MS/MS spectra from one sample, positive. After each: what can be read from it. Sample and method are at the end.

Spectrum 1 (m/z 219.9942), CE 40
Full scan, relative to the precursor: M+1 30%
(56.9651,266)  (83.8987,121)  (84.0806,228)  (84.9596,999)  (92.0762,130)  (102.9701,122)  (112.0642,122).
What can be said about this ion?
Reads as inorganic or metal-containing ion. Retention 82 s.

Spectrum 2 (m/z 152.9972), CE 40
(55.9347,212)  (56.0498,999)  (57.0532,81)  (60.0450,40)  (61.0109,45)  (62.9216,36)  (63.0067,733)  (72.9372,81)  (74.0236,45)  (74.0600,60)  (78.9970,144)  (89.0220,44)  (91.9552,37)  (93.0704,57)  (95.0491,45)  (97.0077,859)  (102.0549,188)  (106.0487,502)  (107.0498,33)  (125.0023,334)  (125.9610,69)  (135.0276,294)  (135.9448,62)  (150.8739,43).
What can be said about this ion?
Precursor loses CO to 125.0023. The spectrum may be mixed. Retention 83 s.

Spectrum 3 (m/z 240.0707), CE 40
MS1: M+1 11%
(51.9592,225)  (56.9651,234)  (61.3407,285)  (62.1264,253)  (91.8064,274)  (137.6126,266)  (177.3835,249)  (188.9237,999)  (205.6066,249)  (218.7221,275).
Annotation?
Best ion formula, uncertain: C8H16NO5S+. What was isolated is the M+2 isotope of that ion. Retention 83 s.

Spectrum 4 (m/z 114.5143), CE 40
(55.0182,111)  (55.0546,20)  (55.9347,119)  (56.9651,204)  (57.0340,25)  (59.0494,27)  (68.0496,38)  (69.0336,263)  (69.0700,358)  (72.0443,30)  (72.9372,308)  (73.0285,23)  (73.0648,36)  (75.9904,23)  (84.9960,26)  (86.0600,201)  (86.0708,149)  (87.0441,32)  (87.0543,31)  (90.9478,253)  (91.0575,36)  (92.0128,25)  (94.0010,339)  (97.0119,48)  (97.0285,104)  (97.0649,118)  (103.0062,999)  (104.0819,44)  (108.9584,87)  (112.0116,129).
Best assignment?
No confident match or formula. The spectrum may be mixed. Retention 85 s.

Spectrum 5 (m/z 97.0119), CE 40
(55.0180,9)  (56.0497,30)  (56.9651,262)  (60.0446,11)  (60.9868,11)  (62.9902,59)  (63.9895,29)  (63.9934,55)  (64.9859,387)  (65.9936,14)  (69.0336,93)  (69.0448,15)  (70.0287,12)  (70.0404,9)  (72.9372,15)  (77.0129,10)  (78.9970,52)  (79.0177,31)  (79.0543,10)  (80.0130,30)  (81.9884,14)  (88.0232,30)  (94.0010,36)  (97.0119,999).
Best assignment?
Precursor loses CH4O to 64.9859. The spectrum may be mixed. Retention 86 s.

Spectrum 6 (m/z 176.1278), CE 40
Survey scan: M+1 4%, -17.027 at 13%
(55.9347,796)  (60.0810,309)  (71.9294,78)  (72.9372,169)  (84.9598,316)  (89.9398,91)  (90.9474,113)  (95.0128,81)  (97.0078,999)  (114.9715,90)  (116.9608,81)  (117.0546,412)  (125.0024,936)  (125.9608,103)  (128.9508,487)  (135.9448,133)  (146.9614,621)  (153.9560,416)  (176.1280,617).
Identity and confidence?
Best ion formula, uncertain: C8H18NO3+. Much of the strong signal is not assigned to this ion. Retention 90 s.

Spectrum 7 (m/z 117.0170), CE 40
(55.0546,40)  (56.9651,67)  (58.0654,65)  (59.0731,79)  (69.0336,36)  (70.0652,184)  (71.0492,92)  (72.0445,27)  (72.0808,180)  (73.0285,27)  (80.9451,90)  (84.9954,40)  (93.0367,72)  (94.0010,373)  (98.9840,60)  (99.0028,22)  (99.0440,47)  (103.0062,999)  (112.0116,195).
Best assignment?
No confident match or formula. Retention 91 s.

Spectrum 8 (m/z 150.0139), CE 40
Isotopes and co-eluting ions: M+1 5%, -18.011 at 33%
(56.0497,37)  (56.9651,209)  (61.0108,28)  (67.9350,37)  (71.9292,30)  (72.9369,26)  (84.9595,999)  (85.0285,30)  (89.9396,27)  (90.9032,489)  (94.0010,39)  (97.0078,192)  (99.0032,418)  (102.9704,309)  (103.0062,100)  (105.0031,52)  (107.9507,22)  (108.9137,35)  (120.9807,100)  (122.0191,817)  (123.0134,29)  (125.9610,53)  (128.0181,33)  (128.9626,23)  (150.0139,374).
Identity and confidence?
Reads as inorganic or metal-containing ion. Retention 92 s.

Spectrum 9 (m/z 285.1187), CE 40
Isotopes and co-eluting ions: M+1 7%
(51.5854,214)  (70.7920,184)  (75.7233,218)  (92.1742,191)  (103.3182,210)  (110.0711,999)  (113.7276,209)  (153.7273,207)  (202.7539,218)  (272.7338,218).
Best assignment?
Best ion formula, uncertain: C11H17N4O5+. A better scan would help confirm this. Much of the strong signal is not assigned to this ion. Retention 93 s.

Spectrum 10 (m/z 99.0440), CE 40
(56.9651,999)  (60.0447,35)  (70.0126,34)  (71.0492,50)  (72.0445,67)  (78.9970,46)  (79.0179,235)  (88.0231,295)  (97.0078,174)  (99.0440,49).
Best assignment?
Best ion formula, uncertain: C5H7O2+. Another ion of the same compound would help confirm this. Much of the strong signal is not assigned to this ion. The spectrum may be mixed. Retention 94 s.

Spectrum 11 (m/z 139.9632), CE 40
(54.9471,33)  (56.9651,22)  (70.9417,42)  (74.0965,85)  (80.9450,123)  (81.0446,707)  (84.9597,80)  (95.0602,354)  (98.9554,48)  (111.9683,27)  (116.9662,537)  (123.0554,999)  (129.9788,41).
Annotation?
Reads as inorganic or metal-containing ion. A better scan would help confirm this. The spectrum may be mixed. Retention 94 s.

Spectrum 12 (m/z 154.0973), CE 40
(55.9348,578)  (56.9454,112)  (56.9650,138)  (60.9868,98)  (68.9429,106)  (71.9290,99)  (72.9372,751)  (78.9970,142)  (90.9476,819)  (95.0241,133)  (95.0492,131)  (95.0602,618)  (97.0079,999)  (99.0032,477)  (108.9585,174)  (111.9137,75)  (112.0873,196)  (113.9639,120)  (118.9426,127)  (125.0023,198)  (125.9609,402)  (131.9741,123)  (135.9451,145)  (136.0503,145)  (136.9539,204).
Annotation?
Best ion formula, uncertain: C7H12N3O+. Much of the strong signal is not assigned to this ion. The spectrum may be mixed. Retention 95 s.

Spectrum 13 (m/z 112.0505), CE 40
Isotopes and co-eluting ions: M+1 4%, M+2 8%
(56.9651,31)  (57.0263,7)  (62.9901,7)  (67.0543,26)  (68.0496,10)  (69.0448,60)[C3H5N2+ (loss of HNCO)]  (70.0290,5)  (70.0653,52)  (88.0231,7)  (94.0400,18)[C4H4N3+ (loss of H2O)]  (95.0162,101)  (95.0240,180)[C4H3N2O+ (loss of NH3)]  (112.0504,999)[C4H6N3O+ (precursor)].
What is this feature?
[M+H]+ of C4H5N3O; best candidate, uncertain: Cytosine, N=c1ccnc(O)[nH]1. A better scan would help confirm this. Retention 97 s.
Candidates for C4H5N3O [M+H]+, with the chance of each: Cytosine, N=c1ccnc(O)[nH]1 0.55 | 1-hydroxypyrimidin-4-imine, N=c1ccn(O)cn1 0.04 | not listed 0.41

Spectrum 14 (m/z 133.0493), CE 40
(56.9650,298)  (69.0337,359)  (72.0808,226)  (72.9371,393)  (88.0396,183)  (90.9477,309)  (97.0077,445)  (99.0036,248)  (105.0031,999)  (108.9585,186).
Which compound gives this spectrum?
Likely formula C5H8O4 ([M+H]+, ion C5H9O4+). Much of the strong signal is not assigned to this ion. The spectrum may be mixed. Retention 97 s.

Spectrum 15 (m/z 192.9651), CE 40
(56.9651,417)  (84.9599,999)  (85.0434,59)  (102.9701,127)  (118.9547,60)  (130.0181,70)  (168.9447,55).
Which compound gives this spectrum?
Likely calcium adduct ion: CaC3H5O7+. The spectrum may be mixed. Retention 99 s.

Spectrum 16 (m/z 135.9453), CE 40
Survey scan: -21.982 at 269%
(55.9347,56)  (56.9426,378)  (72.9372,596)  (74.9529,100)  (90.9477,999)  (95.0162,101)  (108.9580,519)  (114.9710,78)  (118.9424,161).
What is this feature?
Reads as inorganic or metal-containing ion. Retention 105 s.

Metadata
Sample origin: Canis lupus familiaris
Mass spectrometer: Thermo Q Exactive Orbitrap
Material: serum
Sample: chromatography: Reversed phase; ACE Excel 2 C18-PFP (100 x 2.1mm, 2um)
Study: Canine Diabetes - Preliminary Evaluation of Testing Methods
